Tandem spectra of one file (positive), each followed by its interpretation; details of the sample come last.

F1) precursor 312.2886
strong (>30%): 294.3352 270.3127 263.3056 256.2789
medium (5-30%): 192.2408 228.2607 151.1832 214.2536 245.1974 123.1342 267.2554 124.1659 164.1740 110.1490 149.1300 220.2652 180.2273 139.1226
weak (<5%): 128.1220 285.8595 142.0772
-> Tentative composition C19H38NO2+. Much of the strong signal is not assigned to this ion. Retention time: 1157 s.

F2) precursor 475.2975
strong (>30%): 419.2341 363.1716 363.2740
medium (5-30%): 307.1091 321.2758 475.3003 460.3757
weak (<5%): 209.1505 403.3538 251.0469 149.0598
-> Ion C28H44O4P+, likely [M+H]+ of C28H43O4P; structure open. (p = 0.86). Retention time: 1241 s.
Possible structures for C28H43O4P [M+H]+ (probability): bis(2,4-ditert-butylphenyl) hydrogen phosphate, CC(C)(C)c1ccc(OP(=O)(O)Oc2ccc(C(C)(C)C)cc2C(C)(C)C)c(C(C)(C)C)c1 0.42; bis(3,5-ditert-butyl-4-hydroxyphenyl)phosphinic acid, CC(C)(C)c1cc(P(=O)(O)c2cc(C(C)(C)C)c(O)c(C(C)(C)C)c2)cc(C(C)(C)C)c1O 0.05; CC(C)(C)c1cc(-c2cc(C(C)(C)C)cc(C(C)(C)C)c2OP(O)O)c(O)c(C(C)(C)C)c1 0.04; bis(3,5-ditert-butylphenyl) hydrogen phosphate, CC(C)(C)c1cc(OP(=O)(O)Oc2cc(C(C)(C)C)cc(C(C)(C)C)c2)cc(C(C)(C)C)c1 0.03; CC(C)(C)c1cc(OPOc2cc(C(C)(C)C)c(O)c(C(C)(C)C)c2)cc(C(C)(C)C)c1O (in silico) 0.03; other 0.43
Assigned peaks: 307.1091 = C16H20O4P+ (C12H24 lost); 363.1716 = C20H28O4P+ (C8H16 lost); 419.2341 = C24H36O4P+ (C4H8 lost); 475.3003 = precursor

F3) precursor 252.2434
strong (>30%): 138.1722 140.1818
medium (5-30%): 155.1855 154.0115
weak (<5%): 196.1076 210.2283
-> The ion is C15H30N3+. A better scan would help confirm this. Much of the strong signal is not assigned to this ion. Retention time: 1255 s.

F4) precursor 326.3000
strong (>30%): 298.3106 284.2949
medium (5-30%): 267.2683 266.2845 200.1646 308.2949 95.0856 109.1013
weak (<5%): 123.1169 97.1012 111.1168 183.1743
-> Low-mass fragments fit 109.1013 C8H13+, 95.0856 C7H11+. Formula: undetermined. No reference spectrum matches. Retention time: 1311 s.

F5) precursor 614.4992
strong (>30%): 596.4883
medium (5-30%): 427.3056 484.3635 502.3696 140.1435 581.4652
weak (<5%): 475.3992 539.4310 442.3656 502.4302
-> Losses from the precursor: H2O to 596.4883. Low-mass fragments fit 140.1435 C9H18N+. Formula: undetermined. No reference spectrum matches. Retention time: 1417 s.

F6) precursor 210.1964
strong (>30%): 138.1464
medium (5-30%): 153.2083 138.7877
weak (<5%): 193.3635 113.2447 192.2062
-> The ion is C12H24N3+. A better scan would help confirm this. Much of the strong signal is not assigned to this ion. Retention time: 1515 s.

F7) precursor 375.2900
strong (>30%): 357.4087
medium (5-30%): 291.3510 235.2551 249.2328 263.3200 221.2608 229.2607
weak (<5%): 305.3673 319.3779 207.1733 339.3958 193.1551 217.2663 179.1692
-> Tentative composition C24H39O3+. A better scan would help confirm this. Much of the strong signal is not assigned to this ion. Retention time: 1706 s.

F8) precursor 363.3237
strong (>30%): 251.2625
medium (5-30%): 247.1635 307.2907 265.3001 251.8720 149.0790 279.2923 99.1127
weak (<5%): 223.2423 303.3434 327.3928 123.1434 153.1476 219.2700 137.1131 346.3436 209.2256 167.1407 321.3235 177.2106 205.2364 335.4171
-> Tentative composition C22H44NaO2+. Another ion of the same compound would help confirm this. Retention time: 1747 s.

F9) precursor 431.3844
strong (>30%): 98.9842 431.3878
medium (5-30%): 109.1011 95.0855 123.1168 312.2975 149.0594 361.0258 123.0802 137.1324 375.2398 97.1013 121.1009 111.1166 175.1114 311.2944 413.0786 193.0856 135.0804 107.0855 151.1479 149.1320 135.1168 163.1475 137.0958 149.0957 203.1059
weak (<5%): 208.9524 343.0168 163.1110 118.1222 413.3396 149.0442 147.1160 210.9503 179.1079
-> Low-mass fragments fit 163.1475 C12H19+, 151.1479 C11H19+, 149.1320 C11H17+, 137.1324 C10H17+, 135.1168 C10H15+, 123.1168 C9H15+, 121.1009 C9H13+, 111.1166 C8H15+, 109.1011 C8H13+, 107.0855 C8H11+, 97.1013 C7H13+, 95.0855 C7H11+. Formula: undetermined. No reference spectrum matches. Retention time: 1749 s.

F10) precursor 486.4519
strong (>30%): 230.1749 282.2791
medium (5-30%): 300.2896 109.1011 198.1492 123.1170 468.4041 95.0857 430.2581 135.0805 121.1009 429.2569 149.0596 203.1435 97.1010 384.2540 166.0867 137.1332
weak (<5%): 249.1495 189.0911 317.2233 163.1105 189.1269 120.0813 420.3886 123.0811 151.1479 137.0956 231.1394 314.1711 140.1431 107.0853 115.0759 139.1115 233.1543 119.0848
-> Tentative composition C29H60NO4+. (p = 0.61). Retention time: 1843 s.
Assigned peaks: 95.0857 = C7H11+; 97.1010 = C7H13+; 109.1011 = C8H13+; 121.1009 = C9H13+; 123.1170 = C9H15+; 135.0805 = C9H11O+; 137.1332 = C10H17+; 198.1492 = C11H20NO2+; 203.1435 = C14H19O+; 230.1749 = C12H24NO3+; 282.2791 = C18H36NO+; 300.2896 = C18H38NO2+ (C11H22O2 lost)

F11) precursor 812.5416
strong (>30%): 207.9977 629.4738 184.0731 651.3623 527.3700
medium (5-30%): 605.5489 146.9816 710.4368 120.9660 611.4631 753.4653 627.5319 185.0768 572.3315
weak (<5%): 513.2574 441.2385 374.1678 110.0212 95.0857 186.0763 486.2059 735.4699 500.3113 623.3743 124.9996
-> A weak lead: PS 38:4, C44H78NO10P, [M+H]+. (p = 0.50). Retention time: 2296 s.
Assigned peaks: 184.0731 = C5H15NO4P+; 572.3315 = C29H51NO8P+; 605.5489 = C39H73O4+; 627.5319 = C41H71O4+ (C3H8NO6P lost); 710.4368 = C38H65NO9P+ (C6H14O lost); 753.4653 = C41H70O10P+ (C3H9N lost)

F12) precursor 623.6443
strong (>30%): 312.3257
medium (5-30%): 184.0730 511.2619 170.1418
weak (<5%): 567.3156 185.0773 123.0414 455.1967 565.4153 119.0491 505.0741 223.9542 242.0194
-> Possibly a dimer of the ion at 312.3257. Formula candidates: C40H83N2O2+, score 0.18. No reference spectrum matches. Retention time: 2425 s.

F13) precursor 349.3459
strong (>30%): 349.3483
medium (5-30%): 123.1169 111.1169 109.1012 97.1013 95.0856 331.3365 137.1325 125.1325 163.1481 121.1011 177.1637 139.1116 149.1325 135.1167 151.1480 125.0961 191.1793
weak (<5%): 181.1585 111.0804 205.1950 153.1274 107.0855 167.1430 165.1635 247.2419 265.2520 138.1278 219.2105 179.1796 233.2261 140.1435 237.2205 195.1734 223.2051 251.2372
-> Likely the lipid FA 24:1 (C24H46O2, [M+H-H2O]+). (p = 0.79). Retention time: 2507 s.
Assigned peaks: 95.0856 = C7H11+; 97.1013 = C7H13+; 107.0855 = C8H11+; 109.1012 = C8H13+; 111.0804 = C7H11O+; 111.1169 = C8H15+; 121.1011 = C9H13+; 123.1169 = C9H15+; 125.0961 = C8H13O+; 125.1325 = C9H17+; 135.1167 = C10H15+; 137.1325 = C10H17+; 139.1116 = C9H15O+; 149.1325 = C11H17+; 151.1480 = C11H19+ (C13H26O lost); 153.1274 = C10H17O+ (C14H28 lost); 163.1481 = C12H19+ (C12H26O lost); 165.1635 = C12H21+ (C12H24O lost); 167.1430 = C11H19O+ (C13H26 lost); 177.1637 = C13H21+ (C11H24O lost); 179.1796 = C13H23+ (C11H22O lost); 181.1585 = C12H21O+ (C12H24 lost); 191.1793 = C14H23+ (C10H22O lost); 195.1734 = C13H23O+ (C11H22 lost); 205.1950 = C15H25+ (C9H20O lost); 219.2105 = C16H27+ (C8H18O lost); 223.2051 = C15H27O+ (C9H18 lost); 233.2261 = C17H29+ (C7H16O lost); 237.2205 = C16H29O+ (C8H16 lost); 247.2419 = C18H31+ (C6H14O lost); 251.2372 = C17H31O+ (C7H14 lost); 265.2520 = C18H33O+ (C6H12 lost); 331.3365 = C24H43+ (H2O lost); 349.3483 = precursor

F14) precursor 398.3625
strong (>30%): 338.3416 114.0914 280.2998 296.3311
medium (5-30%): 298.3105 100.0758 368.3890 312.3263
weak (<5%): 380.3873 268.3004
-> Ion C24H48NO3+, likely [M+H]+ of C24H47NO3; structure open. (p = 0.82). Retention time: 2527 s.
Assigned peaks: 100.0758 = C5H10NO+; 114.0914 = C6H12NO+; 280.2998 = C19H38N+ (C5H10O3 lost); 296.3311 = C20H42N+ (C4H6O3 lost); 298.3105 = C19H40NO+ (C5H8O2 lost); 312.3263 = C20H42NO+ (C4H6O2 lost); 338.3416 = C22H44NO+ (C2H4O2 lost)

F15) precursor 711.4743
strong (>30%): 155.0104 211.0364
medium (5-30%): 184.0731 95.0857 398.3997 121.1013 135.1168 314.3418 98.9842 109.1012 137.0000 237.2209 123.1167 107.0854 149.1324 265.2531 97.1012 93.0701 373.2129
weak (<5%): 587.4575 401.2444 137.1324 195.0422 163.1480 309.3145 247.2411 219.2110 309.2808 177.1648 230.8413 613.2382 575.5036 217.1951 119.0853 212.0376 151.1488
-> Low-mass fragments fit 149.1324 C11H17+, 135.1168 C10H15+, 123.1167 C9H15+, 121.1013 C9H13+, 109.1012 C8H13+, 107.0854 C8H11+, 97.1012 C7H13+, 95.0857 C7H11+, 93.0701 C7H9+. Formula: undetermined. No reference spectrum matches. Retention time: 2595 s.

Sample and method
Source: Homo sapiens
Mass spectrometer: LTQ Orbitrap Velos
Sample: treatment: icMERS-CoV infection; method: lipidomics LC-MS/MS positive mode, HSS T3 column, LTQ Orbitrap Velos; material: primary human airway epithelial cells; time: 24 h
Project: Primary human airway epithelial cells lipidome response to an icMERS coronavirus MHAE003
